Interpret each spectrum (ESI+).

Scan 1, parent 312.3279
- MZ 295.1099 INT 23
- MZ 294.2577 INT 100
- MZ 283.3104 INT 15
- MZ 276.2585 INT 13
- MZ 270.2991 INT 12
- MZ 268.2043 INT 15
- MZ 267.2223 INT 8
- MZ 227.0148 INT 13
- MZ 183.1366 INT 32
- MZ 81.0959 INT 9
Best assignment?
Tentative composition C20H42NO+. A better scan would help confirm this. Some main peaks are unassigned, so the spectrum may be mixed. RT 544 s.

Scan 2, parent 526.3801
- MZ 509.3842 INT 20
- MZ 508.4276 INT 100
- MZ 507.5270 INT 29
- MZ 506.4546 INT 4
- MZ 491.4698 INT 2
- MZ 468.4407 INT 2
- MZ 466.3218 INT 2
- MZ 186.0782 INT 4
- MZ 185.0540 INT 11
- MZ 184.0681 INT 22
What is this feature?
Tentative composition C26H55NO7P+. What was isolated is the M+2 isotope of that ion. RT 564 s.

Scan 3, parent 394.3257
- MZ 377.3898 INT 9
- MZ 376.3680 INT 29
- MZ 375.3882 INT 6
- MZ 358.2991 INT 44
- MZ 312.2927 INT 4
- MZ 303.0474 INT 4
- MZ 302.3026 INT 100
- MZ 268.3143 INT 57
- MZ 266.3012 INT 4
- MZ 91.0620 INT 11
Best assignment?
Composition C25H45ClN+; not identified further. A better scan would help confirm this. Some main peaks are unassigned, so the spectrum may be mixed. RT 541 s.

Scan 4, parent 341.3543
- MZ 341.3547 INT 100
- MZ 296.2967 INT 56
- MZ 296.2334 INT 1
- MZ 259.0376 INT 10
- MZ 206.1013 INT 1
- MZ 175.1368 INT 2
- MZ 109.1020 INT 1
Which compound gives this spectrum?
[M+H]+ of C21H44N2O; a weak lead is N-[3-(dimethylamino)propyl]hexadecanamide, CCCCCCCCCCCCCCCC(=O)NCCCN(C)C or something close to it. Confidence 0.52. RT 551 s.
Possible structures for C21H44N2O [M+H]+ (probability): N-[3-(dimethylamino)propyl]hexadecanamide, CCCCCCCCCCCCCCCC(=O)NCCCN(C)C (0.52) | none of these (0.48)
Annotated peaks: m/z 341.3547 precursor | m/z 296.2967 C19H38NO+ (loss of C2H7N)

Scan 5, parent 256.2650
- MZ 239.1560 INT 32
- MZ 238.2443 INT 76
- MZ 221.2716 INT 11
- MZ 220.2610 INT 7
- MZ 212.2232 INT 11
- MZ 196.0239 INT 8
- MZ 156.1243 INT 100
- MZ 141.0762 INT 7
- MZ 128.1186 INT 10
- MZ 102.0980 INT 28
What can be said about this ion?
Tentative composition C16H34NO+. A better scan would help confirm this. Some main peaks are unassigned, so the spectrum may be mixed. RT 568 s.

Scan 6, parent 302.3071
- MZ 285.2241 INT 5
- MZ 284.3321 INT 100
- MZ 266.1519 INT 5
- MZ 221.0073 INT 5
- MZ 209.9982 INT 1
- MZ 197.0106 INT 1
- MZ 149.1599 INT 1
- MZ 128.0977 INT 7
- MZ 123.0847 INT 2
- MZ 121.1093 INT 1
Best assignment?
Composition C18H40NO2+; not identified further. Some main peaks are unassigned, so the spectrum may be mixed. RT 553 s.

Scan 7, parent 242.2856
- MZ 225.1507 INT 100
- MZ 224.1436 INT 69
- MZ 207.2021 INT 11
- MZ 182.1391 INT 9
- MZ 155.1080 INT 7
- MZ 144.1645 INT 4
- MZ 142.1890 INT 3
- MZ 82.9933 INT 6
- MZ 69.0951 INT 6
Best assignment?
Composition C16H36N+; not identified further. Some main peaks are unassigned, so the spectrum may be mixed. RT 564 s.

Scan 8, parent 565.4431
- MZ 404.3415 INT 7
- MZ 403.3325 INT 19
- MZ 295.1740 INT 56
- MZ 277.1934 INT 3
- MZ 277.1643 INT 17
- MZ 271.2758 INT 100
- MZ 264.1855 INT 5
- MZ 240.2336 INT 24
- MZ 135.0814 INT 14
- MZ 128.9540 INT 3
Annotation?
Formula candidates: C33H61N2O3S+ 0.56. If right, neutral C33H60N2O3S, [M+H]+. Assuming C33H61N2O3S+: assigned ions: 295.1740 C17H27O2S+, 277.1643 C17H25OS+, 271.2758 C16H35N2O+, 240.2336 C15H30NO+, 135.0814 C9H11O+. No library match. RT 555 s.

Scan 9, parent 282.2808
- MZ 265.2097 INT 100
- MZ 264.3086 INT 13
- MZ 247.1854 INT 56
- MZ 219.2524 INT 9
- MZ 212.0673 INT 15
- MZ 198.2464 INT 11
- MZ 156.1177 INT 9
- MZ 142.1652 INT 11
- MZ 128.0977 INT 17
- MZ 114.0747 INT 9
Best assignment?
Tentative composition C18H36NO+. Some main peaks are unassigned, so the spectrum may be mixed. RT 563 s.

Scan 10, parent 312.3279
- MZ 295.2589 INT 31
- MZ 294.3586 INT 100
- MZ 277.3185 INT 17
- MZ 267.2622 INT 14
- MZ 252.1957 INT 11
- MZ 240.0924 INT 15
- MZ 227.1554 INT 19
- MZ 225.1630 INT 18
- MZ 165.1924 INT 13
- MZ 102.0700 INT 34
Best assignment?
Tentative composition C20H42NO+. A better scan would help confirm this. Some main peaks are unassigned, so the spectrum may be mixed. RT 580 s.

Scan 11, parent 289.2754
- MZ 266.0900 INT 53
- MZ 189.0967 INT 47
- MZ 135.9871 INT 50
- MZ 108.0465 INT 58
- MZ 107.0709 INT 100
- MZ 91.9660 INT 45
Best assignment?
Tentative composition C17H37O3+. A better scan would help confirm this. RT 549 s.

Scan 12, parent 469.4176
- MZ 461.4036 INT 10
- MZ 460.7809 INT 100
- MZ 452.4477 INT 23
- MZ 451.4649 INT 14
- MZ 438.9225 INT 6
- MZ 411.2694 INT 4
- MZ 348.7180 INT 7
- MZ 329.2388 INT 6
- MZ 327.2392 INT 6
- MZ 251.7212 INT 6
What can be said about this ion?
Composition C31H53N2O+; not identified further. A better scan would help confirm this. Some main peaks are unassigned, so the spectrum may be mixed. RT 572 s.

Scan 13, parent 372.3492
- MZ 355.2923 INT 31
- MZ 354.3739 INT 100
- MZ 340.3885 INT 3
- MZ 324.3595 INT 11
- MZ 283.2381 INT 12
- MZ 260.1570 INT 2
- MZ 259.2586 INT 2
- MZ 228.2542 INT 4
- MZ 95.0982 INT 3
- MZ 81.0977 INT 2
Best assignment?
Tentative composition C22H46NO3+. Some main peaks are unassigned, so the spectrum may be mixed. RT 554 s.

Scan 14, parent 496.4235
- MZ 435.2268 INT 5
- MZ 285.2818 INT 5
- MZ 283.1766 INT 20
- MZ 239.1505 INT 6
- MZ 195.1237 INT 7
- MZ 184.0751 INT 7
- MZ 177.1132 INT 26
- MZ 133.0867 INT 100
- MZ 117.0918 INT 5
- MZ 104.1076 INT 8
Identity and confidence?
[M+NH4]+ of C26H54O7; a weak lead is 3,6,9,12,15,18-Hexaoxadotriacontan-1-ol, CCCCCCCCCCCCCCOCCOCCOCCOCCOCCOCCO or something close to it. Class: Organooxygen compounds. Confidence 0.50. RT 547 s.
Possible structures for C26H54O7 [M+NH4]+ (probability): 3,6,9,12,15,18-Hexaoxadotriacontan-1-ol, CCCCCCCCCCCCCCOCCOCCOCCOCCOCCOCCO (0.41) | CCCCCCCCCCCCC(C)OCCOCCOCCOCCOCCOCCO (in silico) (0.07) | none of these (0.52)
Annotated peaks: m/z 283.1766 C12H27O7+ | m/z 239.1505 C10H23O6+ | m/z 195.1237 C8H19O5+ | m/z 117.0918 C6H13O2+

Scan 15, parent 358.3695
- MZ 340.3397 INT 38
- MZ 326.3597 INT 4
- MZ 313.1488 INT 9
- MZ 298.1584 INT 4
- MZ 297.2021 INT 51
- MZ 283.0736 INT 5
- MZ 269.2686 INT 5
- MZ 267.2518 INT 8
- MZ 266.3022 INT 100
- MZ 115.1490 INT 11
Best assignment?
Tentative composition C22H48NO2+. Some main peaks are unassigned, so the spectrum may be mixed. RT 550 s.

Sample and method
Organism or sample type: Homo sapiens
Instrument: LTQ Orbitrap Velos
Time: 48 h
Material: cells
Strain: HEK293T
Treatment: GFP plasmid
Data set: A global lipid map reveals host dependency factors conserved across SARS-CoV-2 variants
